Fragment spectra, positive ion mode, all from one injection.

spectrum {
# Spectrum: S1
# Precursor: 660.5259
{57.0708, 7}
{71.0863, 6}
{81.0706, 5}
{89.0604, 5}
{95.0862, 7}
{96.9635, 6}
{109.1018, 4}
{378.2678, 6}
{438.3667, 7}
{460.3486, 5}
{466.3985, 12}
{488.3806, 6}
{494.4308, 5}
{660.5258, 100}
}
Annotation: Ion formula probably C39H72NaO6+. What was isolated is the M+1 isotope of that ion. Confidence 0.84. tR 13.5 min. Energy setting: 27.5.

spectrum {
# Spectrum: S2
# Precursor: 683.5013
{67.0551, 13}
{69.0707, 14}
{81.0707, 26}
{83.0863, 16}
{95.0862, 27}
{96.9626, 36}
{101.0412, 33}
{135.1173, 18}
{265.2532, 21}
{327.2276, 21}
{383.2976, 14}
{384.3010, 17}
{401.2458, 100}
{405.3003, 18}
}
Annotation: Ion formula probably C41H72KO5+. This ion alone may not settle the call. tR 13.5 min. Energy setting: 27.5.

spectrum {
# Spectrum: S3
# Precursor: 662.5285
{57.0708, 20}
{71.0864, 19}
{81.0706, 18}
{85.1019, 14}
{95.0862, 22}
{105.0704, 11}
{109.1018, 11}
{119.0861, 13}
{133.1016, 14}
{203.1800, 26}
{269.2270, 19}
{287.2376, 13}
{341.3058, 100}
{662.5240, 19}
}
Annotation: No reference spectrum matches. Ranked ion formulas (unconfirmed): C40H73NO4P+ (score 0.30, explains 91%). Low-mass fragments fit 133.1016 C10H13+, 119.0861 C9H11+, 109.1018 C8H13+, 105.0704 C8H9+, 95.0862 C7H11+, 85.1019 C6H13+, 81.0706 C6H9+, 71.0864 C5H11+. The spectrum may be mixed. tR 13.5 min. Energy setting: 27.5.

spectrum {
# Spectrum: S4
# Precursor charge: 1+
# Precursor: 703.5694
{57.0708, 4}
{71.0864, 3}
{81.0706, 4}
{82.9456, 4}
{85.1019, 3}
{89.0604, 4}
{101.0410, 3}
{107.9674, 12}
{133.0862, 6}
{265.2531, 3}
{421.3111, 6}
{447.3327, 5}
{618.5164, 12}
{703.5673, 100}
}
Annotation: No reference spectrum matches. Formula: undetermined. Low-mass fragments fit 133.0862 C6H13O3+, 89.0604 C4H9O2+, 85.1019 C6H13+, 81.0706 C6H9+, 71.0864 C5H11+. Often a marker: 133.0862 (polyethylene glycol unit), 89.0604 (polyethylene glycol unit); isomers are possible. tR 13.5 min. Energy setting: 27.5.

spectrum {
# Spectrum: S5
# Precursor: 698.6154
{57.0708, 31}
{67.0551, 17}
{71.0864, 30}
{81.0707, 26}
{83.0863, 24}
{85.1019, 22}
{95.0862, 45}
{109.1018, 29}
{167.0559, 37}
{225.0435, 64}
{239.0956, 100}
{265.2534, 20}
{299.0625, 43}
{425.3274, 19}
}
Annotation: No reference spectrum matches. Formula: undetermined. Low-mass fragments fit 109.1018 C8H13+, 95.0862 C7H11+, 85.1019 C6H13+, 83.0863 C6H11+, 81.0707 C6H9+, 71.0864 C5H11+, 67.0551 C5H7+. tR 13.5 min. Energy setting: 27.5.

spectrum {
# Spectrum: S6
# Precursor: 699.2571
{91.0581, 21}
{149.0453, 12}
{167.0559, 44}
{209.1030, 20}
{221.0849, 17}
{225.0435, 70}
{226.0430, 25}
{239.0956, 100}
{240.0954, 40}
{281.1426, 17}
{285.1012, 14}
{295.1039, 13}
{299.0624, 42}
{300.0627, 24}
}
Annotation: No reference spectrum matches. Formula: undetermined. Low-mass fragments fit 149.0453 C5H9O5+. tR 13.5 min. Energy setting: 27.5.

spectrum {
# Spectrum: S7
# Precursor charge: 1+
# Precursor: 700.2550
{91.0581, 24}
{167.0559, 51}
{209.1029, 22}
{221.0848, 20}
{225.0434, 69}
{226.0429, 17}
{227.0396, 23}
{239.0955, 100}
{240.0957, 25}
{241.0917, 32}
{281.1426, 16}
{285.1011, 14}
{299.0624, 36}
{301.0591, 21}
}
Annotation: Likely siloxane background ion. This scan alone may not settle the call. Confidence 0.93. tR 13.5 min. Energy setting: 27.5.

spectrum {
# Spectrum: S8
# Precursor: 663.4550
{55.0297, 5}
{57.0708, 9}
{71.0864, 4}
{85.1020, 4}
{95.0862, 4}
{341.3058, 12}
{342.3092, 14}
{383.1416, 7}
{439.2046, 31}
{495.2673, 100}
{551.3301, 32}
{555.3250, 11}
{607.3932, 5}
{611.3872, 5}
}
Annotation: [M+H]+ of C42H63O4P, probably Tris(2,4-di-tert-butylphenyl)phosphate, CC(C)(C)c1ccc(OP(=O)(Oc2ccc(C(C)(C)C)cc2C(C)(C)C)Oc2ccc(C(C)(C)C)cc2C(C)(C)C)c(C(C)(C)C)c1. Confidence 0.73. The spectrum may be mixed. tR 13.5 min. Energy setting: 27.5.
Peak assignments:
- 57.0708 C4H9+ (piece *C(C)(C)C)
- 95.0862 C7H11+
- 383.1416 C22H24O4P+
- 439.2046 C26H32O4P+
- 495.2673 C30H40O4P+
- 551.3301 C34H48O4P+
- 607.3932 C38H56O4P+
Ranked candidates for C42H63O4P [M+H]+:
- Tris(2,4-di-tert-butylphenyl)phosphate, CC(C)(C)c1ccc(OP(=O)(Oc2ccc(C(C)(C)C)cc2C(C)(C)C)Oc2ccc(C(C)(C)C)cc2C(C)(C)C)c(C(C)(C)C)c1, p=73%
- tris(3,5-ditert-butylphenyl) phosphate, CC(C)(C)c1cc(OP(=O)(Oc2cc(C(C)(C)C)cc(C(C)(C)C)c2)Oc2cc(C(C)(C)C)cc(C(C)(C)C)c2)cc(C(C)(C)C)c1, p=4%
- other, p=23%

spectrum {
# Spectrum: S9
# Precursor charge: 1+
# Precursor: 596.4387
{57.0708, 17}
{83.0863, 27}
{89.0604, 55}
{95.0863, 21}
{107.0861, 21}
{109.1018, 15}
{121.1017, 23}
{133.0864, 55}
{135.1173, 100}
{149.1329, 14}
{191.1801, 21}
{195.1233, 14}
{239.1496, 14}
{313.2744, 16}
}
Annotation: Ion formula probably C30H62NO10+. Confidence 0.52. tR 13.5 min. Energy setting: 27.5.
Peak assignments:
- 57.0708 C4H9+
- 83.0863 C6H11+
- 89.0604 C4H9O2+
- 95.0863 C7H11+
- 107.0861 C8H11+
- 109.1018 C8H13+
- 133.0864 C6H13O3+
- 191.1801 C14H23+
- 195.1233 C8H19O5+
- 239.1496 C10H23O6+
- 313.2744 C19H37O3+

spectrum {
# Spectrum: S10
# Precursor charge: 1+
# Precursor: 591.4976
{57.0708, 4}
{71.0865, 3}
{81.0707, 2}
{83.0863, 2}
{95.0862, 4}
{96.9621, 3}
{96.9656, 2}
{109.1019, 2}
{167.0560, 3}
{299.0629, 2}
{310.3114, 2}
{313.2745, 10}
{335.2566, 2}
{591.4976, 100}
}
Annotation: C35H68NaO5+; most likely C35H68O5 as [M+Na]+. No structure assigned. Class: Glycerolipids. This scan alone may not settle the call. Confidence 0.70. tR 13.6 min. Energy setting: 27.5.
Peak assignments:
- 57.0708 C4H9+
- 71.0865 C5H11+
- 81.0707 C6H9+
- 83.0863 C6H11+
- 95.0862 C7H11+
- 109.1019 C8H13+
- 313.2745 C19H37O3+
- 335.2566 C19H36NaO3+
- 591.4976 C35H68NaO5+ precursor

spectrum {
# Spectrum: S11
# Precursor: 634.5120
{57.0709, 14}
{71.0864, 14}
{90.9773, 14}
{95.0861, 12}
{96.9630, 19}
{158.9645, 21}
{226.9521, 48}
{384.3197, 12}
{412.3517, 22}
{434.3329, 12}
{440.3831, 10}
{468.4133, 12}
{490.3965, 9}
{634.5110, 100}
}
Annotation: Ion formula C37H70NaO6+; adduct and structure open. What was isolated is the M+1 isotope of that ion. The spectrum may be mixed. tR 13.6 min. Energy setting: 27.5.

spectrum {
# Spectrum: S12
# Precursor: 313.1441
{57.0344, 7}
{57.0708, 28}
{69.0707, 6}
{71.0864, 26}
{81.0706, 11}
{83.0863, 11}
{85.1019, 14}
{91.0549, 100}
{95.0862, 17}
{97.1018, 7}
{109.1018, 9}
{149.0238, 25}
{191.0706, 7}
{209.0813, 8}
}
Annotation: [M+H]+ of C19H20O4; probably Benzyl butyl phthalate, CCCCOC(=O)c1ccccc1C(=O)OCc1ccccc1 or a near isomer. Confidence 0.82. The spectrum may be mixed. tR 13.6 min. Energy setting: 27.5.
Peak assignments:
- 57.0344 C3H5O+
- 57.0708 C4H9+
- 69.0707 C5H9+
- 71.0864 C5H11+
- 81.0706 C6H9+
- 83.0863 C6H11+
- 85.1019 C6H13+
- 91.0549 C7H7+
- 95.0862 C7H11+
- 97.1018 C7H13+
- 109.1018 C8H13+
- 149.0238 C8H5O3+
- 191.0706 C11H11O3+
- 209.0813 C11H13O4+
Ranked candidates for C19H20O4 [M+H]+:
- Benzyl butyl phthalate, CCCCOC(=O)c1ccccc1C(=O)OCc1ccccc1, p=18%
- other, p=82%

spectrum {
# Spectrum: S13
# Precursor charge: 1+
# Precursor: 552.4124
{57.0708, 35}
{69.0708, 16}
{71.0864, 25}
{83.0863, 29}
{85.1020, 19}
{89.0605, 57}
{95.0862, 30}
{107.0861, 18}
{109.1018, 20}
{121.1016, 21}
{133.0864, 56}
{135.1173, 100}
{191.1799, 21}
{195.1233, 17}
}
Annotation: Ion formula probably C28H58NO9+. Confidence 0.64. tR 13.6 min. Energy setting: 27.5.
Peak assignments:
- 57.0708 C4H9+
- 69.0708 C5H9+
- 71.0864 C5H11+
- 83.0863 C6H11+
- 85.1020 C6H13+
- 89.0605 C4H9O2+
- 95.0862 C7H11+
- 107.0861 C8H11+
- 109.1018 C8H13+
- 133.0864 C6H13O3+
- 191.1799 C14H23+
- 195.1233 C8H19O5+

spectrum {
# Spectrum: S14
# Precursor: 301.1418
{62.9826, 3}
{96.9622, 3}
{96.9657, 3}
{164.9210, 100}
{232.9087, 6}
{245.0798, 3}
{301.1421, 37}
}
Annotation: Ion formula C16H22NaO4+; adduct and structure open. This ion alone may not settle the call. Much of the strong signal is not assigned to this ion. tR 13.6 min. Energy setting: 27.5.

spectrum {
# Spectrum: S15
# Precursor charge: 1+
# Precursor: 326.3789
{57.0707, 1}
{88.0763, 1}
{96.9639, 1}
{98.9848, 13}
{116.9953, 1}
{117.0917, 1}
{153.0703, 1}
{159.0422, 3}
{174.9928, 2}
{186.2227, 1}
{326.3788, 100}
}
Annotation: Ion formula probably C22H48N+. tR 13.7 min. Energy setting: 27.5.

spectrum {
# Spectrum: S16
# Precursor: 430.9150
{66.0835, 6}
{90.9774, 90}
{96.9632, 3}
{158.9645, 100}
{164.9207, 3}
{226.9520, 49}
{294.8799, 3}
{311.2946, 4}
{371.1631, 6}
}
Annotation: Probably not a sample metabolite as such: salt cluster ion, C6H6O12Na7+. Confidence 0.84. tR 13.7 min. Energy setting: 27.5.

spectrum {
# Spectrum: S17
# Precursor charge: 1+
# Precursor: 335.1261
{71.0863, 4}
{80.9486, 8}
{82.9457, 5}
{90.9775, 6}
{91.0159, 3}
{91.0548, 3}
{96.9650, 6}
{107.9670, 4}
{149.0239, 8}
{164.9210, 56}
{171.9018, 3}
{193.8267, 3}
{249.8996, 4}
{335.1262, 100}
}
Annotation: Ion formula C19H20NaO4+; adduct and structure open. This ion alone may not settle the call. tR 13.7 min. Energy setting: 27.5.

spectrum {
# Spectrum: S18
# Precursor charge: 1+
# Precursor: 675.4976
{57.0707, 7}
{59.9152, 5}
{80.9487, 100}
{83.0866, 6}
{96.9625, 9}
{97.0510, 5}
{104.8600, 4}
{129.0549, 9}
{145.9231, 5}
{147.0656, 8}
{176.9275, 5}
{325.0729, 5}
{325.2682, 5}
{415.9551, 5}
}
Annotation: Ion formula probably C39H72KO6+. This ion alone may not settle the call. Much of the strong signal is not assigned to this ion. tR 13.7 min. Energy setting: 27.5.

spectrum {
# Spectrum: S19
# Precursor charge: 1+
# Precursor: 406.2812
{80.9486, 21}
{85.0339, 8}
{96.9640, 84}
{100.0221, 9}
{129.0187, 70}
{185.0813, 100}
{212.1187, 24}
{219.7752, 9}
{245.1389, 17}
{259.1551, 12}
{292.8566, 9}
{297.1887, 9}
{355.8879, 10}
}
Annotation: C20H40NO7+; most likely C20H36O7 as [M+NH4]+. No structure assigned. This scan alone may not settle the call. Confidence 0.89. tR 13.7 min. Energy setting: 27.5.
Peak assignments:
- 129.0187 C5H5O4+
- 185.0813 C9H13O4+
- 245.1389 C12H21O5+
- 259.1551 C13H23O5+
Ranked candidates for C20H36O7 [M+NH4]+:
- CCCCCCOC(=O)C(O)(CC(=O)OCCCC)CC(=O)OCCCC, p=16%
- CCCCCCOC(=O)CC(O)(CC(=O)OCCCC)C(=O)OCCCC (in silico), p=9%
- other, p=75%

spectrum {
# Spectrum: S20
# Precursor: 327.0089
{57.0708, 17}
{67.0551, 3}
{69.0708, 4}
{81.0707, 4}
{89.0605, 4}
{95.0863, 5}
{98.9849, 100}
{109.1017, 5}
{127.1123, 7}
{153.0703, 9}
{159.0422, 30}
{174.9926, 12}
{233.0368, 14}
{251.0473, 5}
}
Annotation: Ion formula probably C9H19Cl3O4P+. The spectrum may be mixed. tR 13.7 min. Energy setting: 27.5.

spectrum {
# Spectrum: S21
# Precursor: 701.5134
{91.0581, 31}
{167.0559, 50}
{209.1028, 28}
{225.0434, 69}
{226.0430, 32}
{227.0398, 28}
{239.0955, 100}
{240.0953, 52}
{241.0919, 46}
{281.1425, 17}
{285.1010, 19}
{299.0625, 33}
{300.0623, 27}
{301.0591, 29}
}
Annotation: Ion formula C41H74KO6+; adduct and structure open. This ion alone may not settle the call. Much of the strong signal is not assigned to this ion. The spectrum may be mixed. tR 13.7 min. Energy setting: 27.5.

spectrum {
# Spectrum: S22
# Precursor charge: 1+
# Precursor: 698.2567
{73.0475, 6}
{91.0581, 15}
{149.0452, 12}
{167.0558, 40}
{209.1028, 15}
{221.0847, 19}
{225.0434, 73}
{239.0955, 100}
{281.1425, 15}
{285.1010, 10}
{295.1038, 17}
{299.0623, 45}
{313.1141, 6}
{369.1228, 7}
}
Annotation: Likely siloxane background ion. Confidence 0.95. tR 13.7 min. Energy setting: 27.5.

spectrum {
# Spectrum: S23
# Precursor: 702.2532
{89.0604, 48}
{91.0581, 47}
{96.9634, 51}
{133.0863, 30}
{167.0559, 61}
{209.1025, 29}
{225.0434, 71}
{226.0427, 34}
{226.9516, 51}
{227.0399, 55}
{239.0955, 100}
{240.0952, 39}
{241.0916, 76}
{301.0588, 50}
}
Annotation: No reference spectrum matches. Formula: undetermined. Low-mass fragments fit 133.0863 C6H13O3+, 89.0604 C4H9O2+. Often a marker: 133.0863 (polyethylene glycol unit), 89.0604 (polyethylene glycol unit); isomers are possible. tR 13.7 min. Energy setting: 27.5.

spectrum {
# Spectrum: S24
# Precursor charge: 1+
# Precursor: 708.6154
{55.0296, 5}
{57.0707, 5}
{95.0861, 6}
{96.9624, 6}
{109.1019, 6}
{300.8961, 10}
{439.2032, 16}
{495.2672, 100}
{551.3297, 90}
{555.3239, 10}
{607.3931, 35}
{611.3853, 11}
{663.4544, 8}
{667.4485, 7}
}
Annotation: Ion formula probably C43H82NO6+. This scan alone may not settle the call. Much of the strong signal is not assigned to this ion. tR 13.7 min. Energy setting: 27.5.

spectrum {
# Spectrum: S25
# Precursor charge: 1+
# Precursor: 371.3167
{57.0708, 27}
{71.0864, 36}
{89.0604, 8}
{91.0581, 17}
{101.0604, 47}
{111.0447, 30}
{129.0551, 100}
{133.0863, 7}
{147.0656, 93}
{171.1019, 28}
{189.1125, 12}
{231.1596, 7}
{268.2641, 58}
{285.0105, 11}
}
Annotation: [M+H]+ of C22H42O4; best candidate, uncertain: Di(2-ethylhexyl) adipate, CCCCC(CC)COC(=O)CCCCC(=O)OCC(CC)CCCC. Confidence 0.68. The spectrum may be mixed. tR 13.7 min. Energy setting: 27.5.
Peak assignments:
- 57.0708 C4H9+
- 71.0864 C5H11+
- 101.0604 C5H9O2+
- 111.0447 C6H7O2+
- 129.0551 C6H9O3+
- 147.0656 C6H11O4+
- 171.1019 C9H15O3+
- 189.1125 C9H17O4+
- 231.1596 C12H23O4+
Ranked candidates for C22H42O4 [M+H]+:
- Di(2-ethylhexyl) adipate, CCCCC(CC)COC(=O)CCCCC(=O)OCC(CC)CCCC, p=68%
- Dioctyl adipate, CCCCCCCCOC(=O)CCCCC(=O)OCCCCCCCC, p=8%
- other, p=24%

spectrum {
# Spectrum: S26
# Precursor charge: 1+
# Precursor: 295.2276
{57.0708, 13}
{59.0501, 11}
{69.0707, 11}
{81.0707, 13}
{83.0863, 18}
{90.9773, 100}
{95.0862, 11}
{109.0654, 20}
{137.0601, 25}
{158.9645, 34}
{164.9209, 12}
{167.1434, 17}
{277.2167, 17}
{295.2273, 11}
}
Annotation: C18H31O3+; most likely C18H30O3 as [M+H]+. No structure assigned. tR 13.7 min. Energy setting: 27.5.

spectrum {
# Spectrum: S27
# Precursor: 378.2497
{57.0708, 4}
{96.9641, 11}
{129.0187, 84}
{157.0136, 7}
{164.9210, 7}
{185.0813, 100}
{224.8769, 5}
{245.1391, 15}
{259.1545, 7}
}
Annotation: [M+NH4]+ of C18H32O7, probably Tributyl citrate, CCCCOC(=O)CC(O)(CC(=O)OCCCC)C(=O)OCCCC. Class: Carboxylic acids and derivatives. Confidence 0.73. tR 13.8 min. Energy setting: 27.5.
Peak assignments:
- 129.0187 C5H5O4+
- 157.0136 C6H5O5+
- 185.0813 C9H13O4+
- 245.1391 C12H21O5+ (piece *C(O)(CC(=O)OCCCC)C(=O)OCCCC)
- 259.1545 C13H23O5+
Ranked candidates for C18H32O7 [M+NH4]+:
- Tributyl citrate, CCCCOC(=O)CC(O)(CC(=O)OCCCC)C(=O)OCCCC, p=73%
- tris(2-methylpropyl) 2-hydroxypropane-1,2,3-tricarboxylate, CC(C)COC(=O)CC(O)(CC(=O)OCC(C)C)C(=O)OCC(C)C, p=5%
- dibutyl 2-(1-butylperoxyethenyl)-2-hydroxybutanedioate, C=C(OOCCCC)C(O)(CC(=O)OCCCC)C(=O)OCCCC, p=3%
- other, p=19%

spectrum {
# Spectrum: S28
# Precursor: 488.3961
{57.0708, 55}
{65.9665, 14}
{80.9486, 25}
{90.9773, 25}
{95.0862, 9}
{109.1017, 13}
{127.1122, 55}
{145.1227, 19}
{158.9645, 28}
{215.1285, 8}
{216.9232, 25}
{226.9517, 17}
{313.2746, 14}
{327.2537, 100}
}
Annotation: Ion formula probably C27H54NO6+. tR 13.8 min. Energy setting: 27.5.
Peak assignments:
- 57.0708 C4H9+
- 95.0862 C7H11+
- 109.1017 C8H13+
- 127.1122 C8H15O+
- 145.1227 C8H17O2+
- 215.1285 C11H19O4+
- 313.2746 C19H37O3+
- 327.2537 C19H35O4+

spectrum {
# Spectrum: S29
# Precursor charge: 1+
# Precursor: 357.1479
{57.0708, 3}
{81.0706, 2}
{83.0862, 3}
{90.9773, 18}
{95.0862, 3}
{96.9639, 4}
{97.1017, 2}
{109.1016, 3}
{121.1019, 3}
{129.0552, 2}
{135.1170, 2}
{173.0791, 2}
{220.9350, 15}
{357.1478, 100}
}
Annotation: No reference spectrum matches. Formula: undetermined. Low-mass fragments fit 129.0552 C6H9O3+, 109.1016 C8H13+, 97.1017 C7H13+, 95.0862 C7H11+, 83.0862 C6H11+, 81.0706 C6H9+. tR 13.8 min. Energy setting: 27.5.

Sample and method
Organism or sample type: Homo sapiens
Acquired on: Thermo Q Exactive Orbitrap
Preparation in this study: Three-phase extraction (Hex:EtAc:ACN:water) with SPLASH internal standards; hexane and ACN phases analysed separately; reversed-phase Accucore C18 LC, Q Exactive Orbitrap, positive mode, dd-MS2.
Run details: extract: hexane phase (neutral lipids); clinical group: healthy; material: adipose tissue; chromatography: Reversed phase; Thermo Accucore C18 (150 x 2.1mm,2.6um); sample source: Abdominal WAT
Data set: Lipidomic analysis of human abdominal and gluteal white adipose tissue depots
